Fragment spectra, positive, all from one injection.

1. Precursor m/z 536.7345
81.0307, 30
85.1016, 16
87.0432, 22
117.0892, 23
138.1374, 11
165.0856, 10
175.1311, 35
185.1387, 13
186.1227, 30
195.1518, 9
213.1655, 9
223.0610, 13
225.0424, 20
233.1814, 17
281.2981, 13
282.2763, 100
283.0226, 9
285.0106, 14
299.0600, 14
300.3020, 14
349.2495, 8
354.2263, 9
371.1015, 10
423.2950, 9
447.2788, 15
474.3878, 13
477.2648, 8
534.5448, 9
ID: Small ions: 87.0432 C4H7O2+, 85.1016 C6H13+. Retention 8.7 min.

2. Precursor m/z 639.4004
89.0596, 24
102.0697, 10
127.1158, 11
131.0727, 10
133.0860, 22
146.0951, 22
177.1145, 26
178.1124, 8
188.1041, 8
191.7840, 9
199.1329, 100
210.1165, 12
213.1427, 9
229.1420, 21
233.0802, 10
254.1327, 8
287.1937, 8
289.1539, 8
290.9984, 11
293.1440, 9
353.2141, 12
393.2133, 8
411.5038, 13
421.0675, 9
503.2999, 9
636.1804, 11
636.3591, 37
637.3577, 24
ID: Small ions: 133.0860 C6H13O3+, 89.0596 C4H9O2+. Commonly read as 133.0860 (polyethylene glycol unit), 89.0596 (polyethylene glycol unit), though other structures fit. Retention 4.2 min.

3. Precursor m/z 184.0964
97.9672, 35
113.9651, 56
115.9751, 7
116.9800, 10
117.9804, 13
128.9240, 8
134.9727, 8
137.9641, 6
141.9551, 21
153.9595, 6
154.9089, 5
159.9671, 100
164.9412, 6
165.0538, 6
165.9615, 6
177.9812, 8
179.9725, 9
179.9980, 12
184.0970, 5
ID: Ion formula probably C9H14NO3+. Much of the strong signal is not assigned to this ion. Retention 0.8 min.

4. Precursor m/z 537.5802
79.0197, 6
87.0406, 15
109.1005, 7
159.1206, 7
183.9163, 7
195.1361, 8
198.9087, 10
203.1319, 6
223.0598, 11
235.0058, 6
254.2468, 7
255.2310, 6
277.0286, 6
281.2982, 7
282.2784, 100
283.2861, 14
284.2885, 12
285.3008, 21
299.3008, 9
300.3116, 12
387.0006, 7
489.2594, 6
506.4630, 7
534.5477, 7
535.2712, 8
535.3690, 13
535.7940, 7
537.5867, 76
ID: Ion formula probably C36H74NO+. What was isolated is the M+1 isotope of that ion. Confidence 0.60. Retention 9.4 min.

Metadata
Organism or sample type: Homo sapiens
Acquired on: maXis impact HD
Study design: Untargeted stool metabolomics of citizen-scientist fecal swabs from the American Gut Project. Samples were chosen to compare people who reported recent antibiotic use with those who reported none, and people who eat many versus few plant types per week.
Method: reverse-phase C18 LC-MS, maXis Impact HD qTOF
Material: stool (fecal swab)
Extract: 90% ethanol-water
Data set: American Gut Phase 1 - Metabolomics
